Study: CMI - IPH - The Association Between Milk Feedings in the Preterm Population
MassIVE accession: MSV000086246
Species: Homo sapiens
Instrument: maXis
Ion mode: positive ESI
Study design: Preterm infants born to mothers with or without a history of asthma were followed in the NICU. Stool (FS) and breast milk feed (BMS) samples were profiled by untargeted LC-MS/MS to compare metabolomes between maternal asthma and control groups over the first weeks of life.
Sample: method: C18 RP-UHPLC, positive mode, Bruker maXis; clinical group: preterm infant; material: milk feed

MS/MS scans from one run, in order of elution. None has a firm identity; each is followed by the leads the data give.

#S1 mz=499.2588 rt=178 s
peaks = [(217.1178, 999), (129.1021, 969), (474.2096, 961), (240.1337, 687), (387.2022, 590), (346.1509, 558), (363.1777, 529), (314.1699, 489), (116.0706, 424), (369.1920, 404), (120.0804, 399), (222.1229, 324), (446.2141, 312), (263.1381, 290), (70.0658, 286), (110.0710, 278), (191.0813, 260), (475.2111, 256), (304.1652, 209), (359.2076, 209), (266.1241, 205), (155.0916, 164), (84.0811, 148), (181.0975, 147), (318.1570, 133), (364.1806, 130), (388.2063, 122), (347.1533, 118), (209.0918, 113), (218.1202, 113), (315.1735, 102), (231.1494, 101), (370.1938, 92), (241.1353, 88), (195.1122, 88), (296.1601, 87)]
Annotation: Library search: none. No formula scored well. Small ions: 155.0916 C6H11N4O+, 129.1021 C6H13N2O+, 120.0804 C8H10N+, 116.0706 C5H10NO2+, 110.0710 C5H8N3+, 84.0811 C5H10N+.

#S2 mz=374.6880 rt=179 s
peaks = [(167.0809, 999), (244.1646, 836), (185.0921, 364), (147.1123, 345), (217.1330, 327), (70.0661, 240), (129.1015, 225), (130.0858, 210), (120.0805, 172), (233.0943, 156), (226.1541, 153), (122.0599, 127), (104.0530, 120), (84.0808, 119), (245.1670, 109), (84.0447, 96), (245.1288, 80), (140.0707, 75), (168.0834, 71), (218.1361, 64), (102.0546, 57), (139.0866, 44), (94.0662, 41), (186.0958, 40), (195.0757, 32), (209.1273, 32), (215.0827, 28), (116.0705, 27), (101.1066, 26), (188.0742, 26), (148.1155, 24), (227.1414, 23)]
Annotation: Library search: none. No formula scored well. Small ions: 147.1123 C6H15N2O2+, 140.0707 C7H10NO2+, 130.0858 C6H12NO2+, 122.0599 C7H8NO+, 120.0805 C8H10N+, 102.0546 C4H8NO2+, 84.0808 C5H10N+, 84.0447 C4H6NO+.

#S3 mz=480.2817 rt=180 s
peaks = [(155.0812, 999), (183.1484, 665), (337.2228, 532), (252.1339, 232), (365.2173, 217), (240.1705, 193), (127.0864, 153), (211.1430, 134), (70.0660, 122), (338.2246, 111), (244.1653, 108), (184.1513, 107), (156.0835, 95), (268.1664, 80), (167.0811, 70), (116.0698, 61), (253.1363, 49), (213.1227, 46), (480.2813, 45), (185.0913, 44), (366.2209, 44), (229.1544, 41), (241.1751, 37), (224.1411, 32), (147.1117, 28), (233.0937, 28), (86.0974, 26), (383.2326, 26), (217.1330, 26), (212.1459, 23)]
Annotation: Tentatively CCC(C)C(NC(=O)C1CCCN1C(=O)CNC(=O)C1CCCN1)C(=O)N1CCCC1C(=O)O or a related isomer (C23H37N5O6, [M+H]+).
Ranked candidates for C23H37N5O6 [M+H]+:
  CCC(C)C(NC(=O)C1CCCN1C(=O)CNC(=O)C1CCCN1)C(=O)N1CCCC1C(=O)O 0.56
  CC(C)CC(NC(=O)C1CCCN1C(=O)CNC(=O)C1CCCN1)C(=O)N1CCCC1C(=O)O (in silico) 0.03
  something else 0.41
Fragment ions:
  70.0660 = C4H8N+
  116.0698 = C5H10NO2+
  127.0864 = C6H11N2O+
  155.0812 = C7H11N2O2+
  167.0811 = C8H11N2O2+
  183.1484 = C10H19N2O+
  185.0913 = C8H13N2O3+
  211.1430 = C11H19N2O2+
  213.1227 = C10H17N2O3+
  229.1544 = C11H21N2O3+
  240.1705 = C12H22N3O2+
  244.1653 = C11H22N3O3+
  252.1339 = C12H18N3O3+
  337.2228 = C17H29N4O3+
  365.2173 = C18H29N4O4+
  480.2813 = precursor

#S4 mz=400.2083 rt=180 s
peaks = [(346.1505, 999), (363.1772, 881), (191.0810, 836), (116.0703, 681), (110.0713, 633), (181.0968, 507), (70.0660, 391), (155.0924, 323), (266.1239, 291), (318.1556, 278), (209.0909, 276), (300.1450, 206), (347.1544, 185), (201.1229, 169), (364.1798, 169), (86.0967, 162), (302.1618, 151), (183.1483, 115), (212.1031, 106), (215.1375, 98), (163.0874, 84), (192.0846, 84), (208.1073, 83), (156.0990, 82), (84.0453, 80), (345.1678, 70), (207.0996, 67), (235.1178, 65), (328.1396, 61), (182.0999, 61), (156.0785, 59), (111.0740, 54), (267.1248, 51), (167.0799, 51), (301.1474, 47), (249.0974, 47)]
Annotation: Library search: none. No formula scored well. Small ions: 155.0924 C6H11N4O+, 116.0703 C5H10NO2+, 86.0967 C5H12N+.

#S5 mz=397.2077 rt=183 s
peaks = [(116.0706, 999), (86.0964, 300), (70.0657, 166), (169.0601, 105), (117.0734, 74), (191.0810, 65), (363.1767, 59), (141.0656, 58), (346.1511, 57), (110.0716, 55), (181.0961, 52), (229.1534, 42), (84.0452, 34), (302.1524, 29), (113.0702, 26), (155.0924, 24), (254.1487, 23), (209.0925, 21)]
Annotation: C18H29N4O6+; most likely C18H28N4O6 as [M+H]+. No structure assigned.
Ranked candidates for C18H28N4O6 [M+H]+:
  CC(C)CC(NC(=O)CNC(=O)C1CCC(=O)N1)C(=O)N1CCCC1C(=O)O (in silico) 0.14
  CCC(C)C(NC(=O)CNC(=O)C1CCC(=O)N1)C(=O)N1CCCC1C(=O)O (in silico) 0.06
  something else 0.80
Fragment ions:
  70.0657 = C4H8N+
  86.0964 = C5H12N+
  110.0716 = C5H8N3+
  116.0706 = C5H10NO2+
  141.0656 = C6H9N2O2+
  169.0601 = C7H9N2O3+
  181.0961 = C9H13N2O2+
  191.0810 = C10H11N2O2+
  229.1534 = C11H21N2O3+

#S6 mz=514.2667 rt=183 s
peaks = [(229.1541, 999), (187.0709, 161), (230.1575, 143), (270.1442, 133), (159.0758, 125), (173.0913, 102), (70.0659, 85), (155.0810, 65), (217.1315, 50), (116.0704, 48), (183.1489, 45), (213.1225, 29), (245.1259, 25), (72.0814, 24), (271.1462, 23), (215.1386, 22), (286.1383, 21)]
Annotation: Tentative composition C26H36N5O6+. This scan alone may not settle the call.
Ranked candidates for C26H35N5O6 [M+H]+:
  O=C(NC(Cc1ccccc1)C(=O)N1CCCC1C(=O)NCC(=O)N1CCCC1C(=O)O)C1CCCN1 (in silico) 0.14
  something else 0.86
Fragment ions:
  70.0659 = C4H8N+
  116.0704 = C5H10NO2+
  155.0810 = C7H11N2O2+
  159.0758 = C6H11N2O3+
  173.0913 = C7H13N2O3+
  183.1489 = C10H19N2O+
  187.0709 = C7H11N2O4+
  229.1541 = C11H21N2O3+
  270.1442 = C12H20N3O4+

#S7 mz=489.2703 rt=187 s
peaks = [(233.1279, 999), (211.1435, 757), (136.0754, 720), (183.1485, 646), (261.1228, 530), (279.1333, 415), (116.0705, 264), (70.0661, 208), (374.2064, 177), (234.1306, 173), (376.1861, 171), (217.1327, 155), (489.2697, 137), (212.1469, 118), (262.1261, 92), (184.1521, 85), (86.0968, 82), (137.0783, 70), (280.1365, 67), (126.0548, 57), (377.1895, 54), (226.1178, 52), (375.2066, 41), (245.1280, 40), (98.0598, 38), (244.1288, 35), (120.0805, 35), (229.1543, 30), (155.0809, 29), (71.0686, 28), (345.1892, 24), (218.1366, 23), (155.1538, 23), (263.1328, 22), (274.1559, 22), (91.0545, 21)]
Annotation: Tentatively CC(C)CC(N)C(=O)N1CCCC1C(=O)NC(Cc1ccc(O)cc1)C(=O)N1CCCC1C(=O)O or a related isomer (C25H36N4O6, [M+H]+).
Ranked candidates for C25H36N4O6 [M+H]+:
  CC(C)CC(N)C(=O)N1CCCC1C(=O)NC(Cc1ccc(O)cc1)C(=O)N1CCCC1C(=O)O 0.34
  CCC(C)C(N)C(=O)N1CCCC1C(=O)NC(Cc1ccc(O)cc1)C(=O)N1CCCC1C(=O)O (in silico) 0.06
  something else 0.60
Fragment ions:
  86.0968 = C5H12N+
  116.0705 = C5H10NO2+
  126.0548 = C6H8NO2+
  136.0754 = C8H10NO+
  183.1485 = C10H19N2O+
  211.1435 = C11H19N2O2+
  217.1327 = C13H17N2O+
  226.1178 = C10H16N3O3+
  233.1279 = C13H17N2O2+
  245.1280 = C14H17N2O2+
  261.1228 = C14H17N2O3+
  279.1333 = C14H19N2O4+
  374.2064 = C20H28N3O4+
  375.2066 = C24H27N2O2+
  376.1861 = C19H26N3O5+
  489.2697 = precursor

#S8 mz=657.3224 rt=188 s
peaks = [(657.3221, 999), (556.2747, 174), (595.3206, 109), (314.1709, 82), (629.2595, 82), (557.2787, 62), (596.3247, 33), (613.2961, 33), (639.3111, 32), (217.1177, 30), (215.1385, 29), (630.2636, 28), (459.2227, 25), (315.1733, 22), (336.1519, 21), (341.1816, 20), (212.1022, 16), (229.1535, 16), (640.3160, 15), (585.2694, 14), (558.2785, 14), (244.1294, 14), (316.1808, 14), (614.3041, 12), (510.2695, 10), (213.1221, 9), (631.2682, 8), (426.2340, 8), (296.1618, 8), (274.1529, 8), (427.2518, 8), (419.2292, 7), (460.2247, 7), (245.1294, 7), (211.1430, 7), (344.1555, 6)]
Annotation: C30H46N6NaO9+; most likely C30H46N6O9 as [M+Na]+. No structure assigned. Another ion of the same compound would help confirm this.
Fragment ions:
  212.1022 = C9H14N3O3+
  213.1221 = C10H17N2O3+
  215.1385 = C10H19N2O3+
  229.1535 = C11H21N2O3+
  296.1618 = C17H23NNaO2+
  595.3206 = C29H44N6NaO6+
  639.3111 = C30H44N6NaO8+
  657.3221 = precursor

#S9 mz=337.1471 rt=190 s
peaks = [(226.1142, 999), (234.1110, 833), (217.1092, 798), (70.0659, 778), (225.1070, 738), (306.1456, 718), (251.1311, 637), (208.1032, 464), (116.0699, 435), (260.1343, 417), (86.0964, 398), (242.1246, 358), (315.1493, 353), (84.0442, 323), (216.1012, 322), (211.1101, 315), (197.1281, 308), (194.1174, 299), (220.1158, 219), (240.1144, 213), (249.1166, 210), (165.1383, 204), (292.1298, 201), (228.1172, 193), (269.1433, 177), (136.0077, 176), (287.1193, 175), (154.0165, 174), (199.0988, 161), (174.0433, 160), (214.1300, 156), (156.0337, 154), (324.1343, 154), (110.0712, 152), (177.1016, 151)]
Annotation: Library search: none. No formula scored well. Small ions: 116.0699 C5H10NO2+, 110.0712 C5H8N3+, 86.0964 C5H12N+, 84.0442 C4H6NO+.

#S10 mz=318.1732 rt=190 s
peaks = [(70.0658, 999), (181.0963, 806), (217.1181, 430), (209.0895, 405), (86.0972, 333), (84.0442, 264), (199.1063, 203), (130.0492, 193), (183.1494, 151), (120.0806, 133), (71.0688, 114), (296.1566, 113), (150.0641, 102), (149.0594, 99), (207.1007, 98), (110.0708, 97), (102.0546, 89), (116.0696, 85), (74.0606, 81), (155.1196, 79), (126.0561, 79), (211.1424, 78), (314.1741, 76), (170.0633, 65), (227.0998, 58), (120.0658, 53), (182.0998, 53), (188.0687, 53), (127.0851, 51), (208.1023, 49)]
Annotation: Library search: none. No formula scored well. Small ions: 130.0492 C5H8NO3+, 120.0806 C8H10N+, 120.0658 C4H10NO3+, 110.0708 C5H8N3+, 102.0546 C4H8NO2+, 84.0442 C4H6NO+, 74.0606 C3H8NO+.

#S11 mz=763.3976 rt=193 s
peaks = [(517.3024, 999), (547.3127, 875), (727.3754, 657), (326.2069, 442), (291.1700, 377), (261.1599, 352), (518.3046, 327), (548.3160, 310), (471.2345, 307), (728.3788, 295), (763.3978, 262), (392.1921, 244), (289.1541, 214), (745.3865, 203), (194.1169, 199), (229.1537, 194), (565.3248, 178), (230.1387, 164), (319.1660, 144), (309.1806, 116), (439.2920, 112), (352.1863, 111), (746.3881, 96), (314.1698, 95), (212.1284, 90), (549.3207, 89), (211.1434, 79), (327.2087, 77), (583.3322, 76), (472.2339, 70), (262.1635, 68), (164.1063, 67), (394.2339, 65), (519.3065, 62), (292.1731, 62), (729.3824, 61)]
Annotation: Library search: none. No formula scored well. Losses from the precursor: H2O to 745.3865, 2 H2O to 727.3754, C12H20O10 to 439.2920.

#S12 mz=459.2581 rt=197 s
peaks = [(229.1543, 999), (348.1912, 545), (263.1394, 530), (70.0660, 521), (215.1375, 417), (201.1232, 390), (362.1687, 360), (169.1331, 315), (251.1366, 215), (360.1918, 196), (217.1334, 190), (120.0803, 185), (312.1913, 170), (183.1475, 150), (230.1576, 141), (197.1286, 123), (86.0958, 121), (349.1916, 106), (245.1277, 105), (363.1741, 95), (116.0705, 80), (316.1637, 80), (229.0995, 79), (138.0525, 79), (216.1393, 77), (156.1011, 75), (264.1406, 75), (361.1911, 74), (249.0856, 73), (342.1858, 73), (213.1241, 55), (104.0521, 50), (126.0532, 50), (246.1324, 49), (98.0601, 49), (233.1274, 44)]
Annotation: Tentative composition C24H35N4O5+. This scan alone may not settle the call.
Fragment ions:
  70.0660 = C4H8N+
  86.0958 = C5H12N+
  98.0601 = C5H8NO+
  116.0705 = C5H10NO2+
  120.0803 = C8H10N+
  156.1011 = C8H14NO2+
  169.1331 = C9H17N2O+
  197.1286 = C10H17N2O2+
  201.1232 = C9H17N2O3+
  217.1334 = C13H17N2O+
  229.1543 = C11H21N2O3+
  233.1274 = C13H17N2O2+
  245.1277 = C14H17N2O2+
  249.0856 = C12H13N2O4+
  263.1394 = C14H19N2O3+
  312.1913 = C15H26N3O4+
  316.1637 = C17H22N3O3+
  348.1912 = C18H26N3O4+
  360.1918 = C19H26N3O4+
  361.1911 = C23H25N2O2+
  362.1687 = C18H24N3O5+

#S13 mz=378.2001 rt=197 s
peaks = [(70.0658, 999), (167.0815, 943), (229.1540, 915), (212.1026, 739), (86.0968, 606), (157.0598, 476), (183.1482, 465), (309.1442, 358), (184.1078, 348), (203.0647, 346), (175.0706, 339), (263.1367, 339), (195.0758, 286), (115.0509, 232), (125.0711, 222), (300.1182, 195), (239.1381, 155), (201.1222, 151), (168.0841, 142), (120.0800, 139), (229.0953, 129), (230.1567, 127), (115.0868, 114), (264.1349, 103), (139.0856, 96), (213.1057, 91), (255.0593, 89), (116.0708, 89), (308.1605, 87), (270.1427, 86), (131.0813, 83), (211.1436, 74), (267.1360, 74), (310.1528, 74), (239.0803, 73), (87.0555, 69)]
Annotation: Likely magnesium adduct ion: MgC18H30N2O5+.

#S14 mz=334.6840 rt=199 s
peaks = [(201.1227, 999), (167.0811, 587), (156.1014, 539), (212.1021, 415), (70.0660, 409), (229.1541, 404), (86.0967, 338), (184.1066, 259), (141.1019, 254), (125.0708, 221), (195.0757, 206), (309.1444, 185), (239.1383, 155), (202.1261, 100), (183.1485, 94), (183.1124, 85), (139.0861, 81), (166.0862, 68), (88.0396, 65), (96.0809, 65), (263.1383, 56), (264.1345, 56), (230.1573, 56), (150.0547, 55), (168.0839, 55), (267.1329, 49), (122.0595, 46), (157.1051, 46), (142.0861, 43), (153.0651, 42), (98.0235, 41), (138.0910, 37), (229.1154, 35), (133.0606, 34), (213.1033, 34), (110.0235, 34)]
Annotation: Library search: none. No formula scored well. Small ions: 125.0708 C6H9N2O+, 96.0809 C6H10N+, 88.0396 C3H6NO2+, 86.0967 C5H12N+.

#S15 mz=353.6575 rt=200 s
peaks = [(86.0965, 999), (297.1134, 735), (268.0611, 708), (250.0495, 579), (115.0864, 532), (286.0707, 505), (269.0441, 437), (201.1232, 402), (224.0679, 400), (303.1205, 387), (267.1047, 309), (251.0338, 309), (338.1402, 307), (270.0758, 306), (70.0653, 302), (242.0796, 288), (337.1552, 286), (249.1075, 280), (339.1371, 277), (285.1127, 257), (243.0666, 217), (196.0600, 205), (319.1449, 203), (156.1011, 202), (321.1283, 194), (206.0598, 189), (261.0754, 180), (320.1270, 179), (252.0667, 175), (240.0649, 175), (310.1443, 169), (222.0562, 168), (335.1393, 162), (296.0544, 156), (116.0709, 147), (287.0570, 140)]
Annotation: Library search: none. No formula scored well. Small ions: 116.0709 C5H10NO2+, 115.0864 C5H11N2O+, 86.0965 C5H12N+, 70.0653 C4H8N+.

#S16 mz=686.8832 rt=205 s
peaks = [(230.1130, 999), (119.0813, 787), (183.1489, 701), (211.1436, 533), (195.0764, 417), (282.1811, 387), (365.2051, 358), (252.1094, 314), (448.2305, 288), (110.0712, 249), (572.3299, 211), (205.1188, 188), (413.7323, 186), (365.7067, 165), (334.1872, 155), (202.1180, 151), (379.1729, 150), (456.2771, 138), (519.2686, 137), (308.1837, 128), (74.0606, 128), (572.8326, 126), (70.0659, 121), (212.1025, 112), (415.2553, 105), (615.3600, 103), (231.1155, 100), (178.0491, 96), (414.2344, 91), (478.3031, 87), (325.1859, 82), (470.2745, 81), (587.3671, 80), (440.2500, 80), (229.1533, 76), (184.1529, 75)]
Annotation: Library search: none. No formula scored well. Small ions: 119.0813 C4H11N2O2+, 110.0712 C5H8N3+, 74.0606 C3H8NO+.
